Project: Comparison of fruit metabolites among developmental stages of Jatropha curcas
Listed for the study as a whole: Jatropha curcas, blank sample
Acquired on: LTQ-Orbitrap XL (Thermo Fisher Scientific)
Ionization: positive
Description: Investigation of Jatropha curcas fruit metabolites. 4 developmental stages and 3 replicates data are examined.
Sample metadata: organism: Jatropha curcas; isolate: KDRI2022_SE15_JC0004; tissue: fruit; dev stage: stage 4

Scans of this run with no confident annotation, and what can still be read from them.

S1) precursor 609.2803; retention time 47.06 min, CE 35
398.2343 = 100 C24H32NO4+; 449.2438 = 91; 448.2143 = 58 C27H30NO5+ (C6H11NO4 lost); 397.1927 = 53; 578.3974 = 26; 195.0785 = 16; 437.2552 = 12; 366.2608 = 11;
577.6973 = 10; 436.2122 = 9 C26H30NO5+ (C7H11NO4 lost); 369.2625 = 9; 236.1512 = 9; 365.1860 = 7 C22H25N2O3+; 196.0876 = 6; 368.1385 = 6; 592.3203 = 4;
593.2354 = 4; 435.3177 = 3
Assignment: Tentatively Reserpine, COC(=O)C1C2CC3c4[nH]c5cc(OC)ccc5c4CCN3CC2CC(OC(=O)c2cc(OC)c(OC)c(OC)c2)C1OC (C33H40N2O9, [M+H]+). This scan alone may not settle the call.
Chance of each structure for C33H40N2O9 [M+H]+: Reserpine, COC(=O)C1C2CC3c4[nH]c5cc(OC)ccc5c4CCN3CC2CC(OC(=O)c2cc(OC)c(OC)c(OC)c2)C1OC (0.53); Methoserpidine, COC(=O)C1C2CC3c4[nH]c5ccc(OC)cc5c4CCN3CC2CC(OC(=O)c2cc(OC)c(OC)c(OC)c2)C1OC (0.21); not listed (0.26)

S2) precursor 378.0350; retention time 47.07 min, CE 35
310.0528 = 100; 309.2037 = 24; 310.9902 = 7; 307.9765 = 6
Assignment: Reads as inorganic or metal-containing ion. This scan alone may not settle the call.

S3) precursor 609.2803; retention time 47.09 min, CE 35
449.2274 = 100 C23H33N2O7+ (C10H8O2 lost); 398.2598 = 99; 448.1923 = 68; 397.2487 = 62; 578.3833 = 28; 195.1215 = 19 C8H19O5+; 366.2836 = 13; 436.3045 = 12;
577.6639 = 12; 437.2755 = 12; 369.1945 = 10; 365.2598 = 8 C24H33N2O+; 236.1224 = 8; 368.2310 = 7; 592.1895 = 6; 196.1176 = 6 C7H18NO5+;
593.3306 = 4; 435.3622 = 4
Assignment: Tentatively Reserpine, COC(=O)C1C2CC3c4[nH]c5cc(OC)ccc5c4CCN3CC2CC(OC(=O)c2cc(OC)c(OC)c(OC)c2)C1OC (C33H40N2O9, [M+H]+). This scan alone may not settle the call.
Chance of each structure for C33H40N2O9 [M+H]+: Reserpine, COC(=O)C1C2CC3c4[nH]c5cc(OC)ccc5c4CCN3CC2CC(OC(=O)c2cc(OC)c(OC)c(OC)c2)C1OC (0.58); Methoserpidine, COC(=O)C1C2CC3c4[nH]c5ccc(OC)cc5c4CCN3CC2CC(OC(=O)c2cc(OC)c(OC)c(OC)c2)C1OC (0.13); not listed (0.29)

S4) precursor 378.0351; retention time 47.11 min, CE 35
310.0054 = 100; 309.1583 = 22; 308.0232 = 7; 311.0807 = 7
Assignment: Reads as inorganic or metal-containing ion. This scan alone may not settle the call.

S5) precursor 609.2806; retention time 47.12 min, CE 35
398.2389 = 100; 449.2140 = 87; 448.2294 = 69; 397.2089 = 63; 578.3172 = 31; 195.0316 = 17; 437.2148 = 14; 366.2139 = 13 C16H32NO8+;
369.2094 = 10; 236.1245 = 9; 365.2264 = 8; 436.2050 = 8; 368.2360 = 8 C27H30N+; 577.2366 = 7; 196.1331 = 6 C11H18NO2+; 592.3207 = 5;
174.0212 = 4; 593.2228 = 4
Assignment: Tentative composition C33H41N2O9+.

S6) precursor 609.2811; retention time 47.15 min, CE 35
398.1965 = 100 C23H28NO5+; 449.1953 = 96; 448.2441 = 58; 397.2434 = 54; 578.2560 = 35; 195.0901 = 14 C13H11N2+; 366.3016 = 12; 437.3328 = 12;
369.2833 = 8; 436.2172 = 8; 236.1186 = 8; 368.3095 = 7; 196.0124 = 6; 365.2314 = 6; 577.2352 = 5; 593.3118 = 4;
592.0419 = 4; 237.2026 = 4
Assignment: Tentatively Reserpine, COC(=O)C1C2CC3c4[nH]c5cc(OC)ccc5c4CCN3CC2CC(OC(=O)c2cc(OC)c(OC)c(OC)c2)C1OC (C33H40N2O9, [M+H]+). This scan alone may not settle the call.
Chance of each structure for C33H40N2O9 [M+H]+: Reserpine, COC(=O)C1C2CC3c4[nH]c5cc(OC)ccc5c4CCN3CC2CC(OC(=O)c2cc(OC)c(OC)c(OC)c2)C1OC (0.53); Methoserpidine, COC(=O)C1C2CC3c4[nH]c5ccc(OC)cc5c4CCN3CC2CC(OC(=O)c2cc(OC)c(OC)c(OC)c2)C1OC (0.21); not listed (0.26)

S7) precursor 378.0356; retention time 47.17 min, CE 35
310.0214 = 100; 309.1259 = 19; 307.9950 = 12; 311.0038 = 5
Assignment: Reads as inorganic or metal-containing ion. This scan alone may not settle the call.

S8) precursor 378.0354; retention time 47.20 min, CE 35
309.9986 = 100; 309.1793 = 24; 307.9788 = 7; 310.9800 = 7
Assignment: Reads as inorganic or metal-containing ion. This scan alone may not settle the call.

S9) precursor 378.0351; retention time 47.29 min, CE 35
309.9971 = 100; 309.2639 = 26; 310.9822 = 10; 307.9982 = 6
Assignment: Reads as inorganic or metal-containing ion. This scan alone may not settle the call.

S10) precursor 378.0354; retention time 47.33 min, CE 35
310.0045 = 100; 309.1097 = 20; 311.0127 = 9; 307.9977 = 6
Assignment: Reads as inorganic or metal-containing ion. This scan alone may not settle the call.

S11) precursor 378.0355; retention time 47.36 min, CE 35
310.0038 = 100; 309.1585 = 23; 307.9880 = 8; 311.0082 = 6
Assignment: Reads as inorganic or metal-containing ion. This scan alone may not settle the call.

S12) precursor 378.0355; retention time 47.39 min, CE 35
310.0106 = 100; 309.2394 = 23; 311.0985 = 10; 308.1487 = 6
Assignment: Reads as inorganic or metal-containing ion. This scan alone may not settle the call.

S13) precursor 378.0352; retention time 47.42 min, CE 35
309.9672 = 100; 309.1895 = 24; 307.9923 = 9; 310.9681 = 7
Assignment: Reads as inorganic or metal-containing ion. This scan alone may not settle the call.

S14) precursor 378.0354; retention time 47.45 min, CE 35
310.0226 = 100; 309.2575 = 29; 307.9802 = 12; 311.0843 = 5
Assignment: Reads as inorganic or metal-containing ion. This scan alone may not settle the call.

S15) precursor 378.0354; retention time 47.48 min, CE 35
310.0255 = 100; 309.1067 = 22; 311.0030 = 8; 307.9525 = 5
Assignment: Reads as inorganic or metal-containing ion. This scan alone may not settle the call.
